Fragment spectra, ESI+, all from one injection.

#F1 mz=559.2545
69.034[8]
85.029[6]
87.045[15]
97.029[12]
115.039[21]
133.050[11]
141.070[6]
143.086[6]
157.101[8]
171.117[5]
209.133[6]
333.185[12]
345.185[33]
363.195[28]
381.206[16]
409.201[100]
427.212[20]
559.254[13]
Ion formula probably C30H39O10+. RT 7.1 min.
Peaks: 69.034: C4H5O+ | 85.029: C4H5O2+ | 87.045: C4H7O2+ | 97.029: C5H5O2+ | 115.039: C5H7O3+ | 133.050: C5H9O4+ | 141.070: C11H9+ | 143.086: C11H11+ | 157.101: C12H13+ | 171.117: C13H15+ | 209.133: C16H17+ | 333.185: C23H25O2+ | 345.185: C24H25O2+ | 363.195: C24H27O3+ | 381.206: C24H29O4+ | 409.201: C25H29O5+ | 427.212: C25H31O6+ | 559.254: C30H39O10+ (precursor)

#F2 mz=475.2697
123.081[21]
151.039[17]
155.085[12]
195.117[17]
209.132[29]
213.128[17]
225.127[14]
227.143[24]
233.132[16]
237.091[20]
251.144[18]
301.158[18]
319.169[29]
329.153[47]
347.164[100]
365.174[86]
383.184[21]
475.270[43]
Ion formula probably C27H39O7+. Some main peaks are unassigned, so the spectrum may be mixed. RT 7.3 min.

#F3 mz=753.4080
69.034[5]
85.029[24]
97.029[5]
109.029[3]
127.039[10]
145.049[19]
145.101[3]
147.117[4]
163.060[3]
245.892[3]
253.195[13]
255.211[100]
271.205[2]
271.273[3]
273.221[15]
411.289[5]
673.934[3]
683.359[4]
Ion formula probably C39H61O14+. Likely class: Steroids and steroid derivatives. RT 7.4 min.
Peaks: 69.034: C4H5O+ | 85.029: C4H5O2+ | 97.029: C5H5O2+ | 127.039: C6H7O3+ | 145.049: C6H9O4+ | 147.117: C11H15+ | 253.195: C19H25+ | 255.211: C19H27+ | 273.221: C19H29O+ | 411.289: C27H39O3+

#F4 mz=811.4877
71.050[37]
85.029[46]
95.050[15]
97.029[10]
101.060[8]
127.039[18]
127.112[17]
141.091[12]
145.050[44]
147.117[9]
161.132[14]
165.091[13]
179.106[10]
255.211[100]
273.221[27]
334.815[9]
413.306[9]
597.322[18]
Fragments with one fitting formula: 161.132 C12H17+, 147.117 C11H15+, 141.091 C8H13O2+, 127.112 C8H15O+, 101.060 C5H9O2+, 97.029 C5H5O2+, 95.050 C6H7O+, 85.029 C4H5O2+, 71.050 C4H7O+. RT 7.4 min.

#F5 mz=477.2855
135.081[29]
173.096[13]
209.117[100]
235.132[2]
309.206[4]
Likely CCCCOCCOCC(O)COc1ccc(C(C)(C)c2ccc(OCC(O)CO)cc2)cc1 (C27H40O7, [M+H]+). RT 7.5 min.
Peaks: 135.081: C9H11O+ | 173.096: C12H13O+ | 209.117: C12H17O3+
Ranked candidates for C27H40O7 [M+H]+: CCCCOCCOCC(O)COc1ccc(C(C)(C)c2ccc(OCC(O)CO)cc2)cc1, p=73% | none of these, p=27%

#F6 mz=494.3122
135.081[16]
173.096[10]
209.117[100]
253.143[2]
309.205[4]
Likely CCCCOCCOCC(O)COc1ccc(C(C)(C)c2ccc(OCC(O)CO)cc2)cc1 (C27H40O7, [M+NH4]+). Likely class: Benzene and substituted derivatives. RT 7.5 min.
Peaks: 135.081: C9H11O+ | 173.096: C12H13O+ | 209.117: C12H17O3+ | 309.205: C18H29O4+
Ranked candidates for C27H40O7 [M+NH4]+: CCCCOCCOCC(O)COc1ccc(C(C)(C)c2ccc(OCC(O)CO)cc2)cc1, p=78% | none of these, p=22%

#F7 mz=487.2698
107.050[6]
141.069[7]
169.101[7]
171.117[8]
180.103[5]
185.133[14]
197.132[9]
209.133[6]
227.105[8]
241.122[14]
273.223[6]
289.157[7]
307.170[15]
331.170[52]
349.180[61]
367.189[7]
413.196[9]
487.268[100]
Fragments with one fitting formula: 171.117 C13H15+, 169.101 C13H13+, 141.069 C11H9+, 107.050 C7H7O+. Candidate ion formulas, none certain: C29H35N4O3+, score 0.14. RT 7.5 min.

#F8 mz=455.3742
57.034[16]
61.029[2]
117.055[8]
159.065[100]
Ion formula probably C27H51O5+. This ion alone may not settle the call. RT 7.6 min.
Peaks: 57.034: C3H5O+ | 117.055: C5H9O3+ | 159.065: C7H11O4+

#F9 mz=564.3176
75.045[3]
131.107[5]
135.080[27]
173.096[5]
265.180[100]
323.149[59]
Candidate ion formulas, none certain: C30H46NO9+, score 0.81. Assuming C30H46NO9+: fragments: 323.149 C17H23O6+, 265.180 C16H25O3+, 173.096 C12H13O+, 135.080 C9H11O+, 131.107 C7H15O2+. RT 7.6 min.

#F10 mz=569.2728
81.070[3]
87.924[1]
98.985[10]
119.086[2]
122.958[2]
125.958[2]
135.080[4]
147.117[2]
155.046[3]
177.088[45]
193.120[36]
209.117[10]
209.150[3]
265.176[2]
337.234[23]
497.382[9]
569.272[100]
Candidate ion formulas, none certain: C30H42NaO9+, score 0.50. Top candidate: [M+Na]+ of C30H42O9. Assuming C30H42NaO9+: fragment formulas: 337.234 C18H34NaO4+, 209.150 C11H22NaO2+, 209.117 C12H17O3+, 193.120 C10H18NaO2+, 177.088 C9H14NaO2+, 155.046 C9H8NaO+, 135.080 C9H11O+, 119.086 C9H11+, 81.070 C6H9+. RT 7.6 min.

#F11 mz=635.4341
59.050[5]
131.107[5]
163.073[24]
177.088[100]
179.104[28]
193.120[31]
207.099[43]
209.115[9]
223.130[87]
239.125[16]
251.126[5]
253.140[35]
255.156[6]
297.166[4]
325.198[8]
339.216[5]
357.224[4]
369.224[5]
Ion formula probably C40H59O6+. A better scan would help confirm this. Some main peaks are unassigned, so the spectrum may be mixed. RT 7.7 min.

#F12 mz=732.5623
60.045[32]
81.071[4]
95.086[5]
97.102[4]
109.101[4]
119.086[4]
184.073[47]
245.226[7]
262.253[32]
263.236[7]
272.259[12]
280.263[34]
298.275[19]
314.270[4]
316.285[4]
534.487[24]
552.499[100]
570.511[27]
Precursor loses C6H10O5 to 570.511, C6H12O6 to 552.499. Fragments with one fitting formula: 60.045 C2H6NO+. RT 7.8 min.

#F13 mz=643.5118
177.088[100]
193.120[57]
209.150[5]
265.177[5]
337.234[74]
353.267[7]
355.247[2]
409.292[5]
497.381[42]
Ion formula probably C41H69O5+. The selected precursor is its M+2 isotope peak. RT 8.0 min.

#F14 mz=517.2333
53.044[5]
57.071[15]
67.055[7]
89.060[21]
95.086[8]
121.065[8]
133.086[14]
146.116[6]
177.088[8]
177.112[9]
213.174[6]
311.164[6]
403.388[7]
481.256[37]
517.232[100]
Ion formula probably C30H33N2O6+. RT 8.0 min.
Peaks: 57.071: C4H9+ | 67.055: C5H7+ | 95.086: C7H11+ | 121.065: C8H9O+ | 311.164: C20H23O3+ | 517.232: C30H33N2O6+ (precursor)
Ranked candidates for C30H32N2O6 [M+H]+: COc1ccc(C2C(C(=O)C(C)(C)C)N3N=Cc4ccccc4C3C23C(=O)OC2(CCCC2)OC3=O)cc1, p=36% | none of these, p=64%

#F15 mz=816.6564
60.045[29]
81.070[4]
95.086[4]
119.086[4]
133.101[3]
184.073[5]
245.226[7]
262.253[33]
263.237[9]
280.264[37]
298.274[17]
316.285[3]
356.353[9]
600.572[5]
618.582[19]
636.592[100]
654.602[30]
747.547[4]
Tentatively the lipid HexCer 40:1;O4 (C46H89NO10, [M+H]+). RT 8.1 min.
Peaks: 60.045: C2H6NO+ | 245.226: C18H29+ | 262.253: C18H32N+ | 263.237: C18H31O+ | 280.264: C18H34NO+ | 298.274: C18H36NO2+ | 356.353: C22H46NO2+ | 618.582: C40H76NO3+ | 636.592: C40H78NO4+ | 654.602: C40H80NO5+

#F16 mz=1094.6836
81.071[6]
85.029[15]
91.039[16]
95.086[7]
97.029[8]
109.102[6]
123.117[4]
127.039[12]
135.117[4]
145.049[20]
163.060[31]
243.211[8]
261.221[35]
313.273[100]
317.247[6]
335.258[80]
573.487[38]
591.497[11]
Fragments with one fitting formula: 127.039 C6H7O3+, 109.102 C8H13+, 97.029 C5H5O2+, 95.086 C7H11+, 91.039 C3H7O3+, 85.029 C4H5O2+, 81.071 C6H9+. RT 8.3 min.

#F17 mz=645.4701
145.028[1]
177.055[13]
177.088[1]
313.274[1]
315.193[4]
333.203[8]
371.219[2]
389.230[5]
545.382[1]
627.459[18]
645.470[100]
Ion formula probably C37H66NaO7+. RT 8.4 min.
Peaks: 177.055: C10H9O3+ | 313.274: C19H37O3+ | 315.193: C18H28NaO3+ | 333.203: C18H30NaO4+ | 371.219: C21H32NaO4+ | 389.230: C21H34NaO5+ | 545.382: C31H54NaO6+ | 627.459: C37H64NaO6+ (loss of H2O) | 645.470: C37H66NaO7+ (precursor)

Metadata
Species: Gaultheria procumbens
MS platform: Orbitrap Fusion
Sample: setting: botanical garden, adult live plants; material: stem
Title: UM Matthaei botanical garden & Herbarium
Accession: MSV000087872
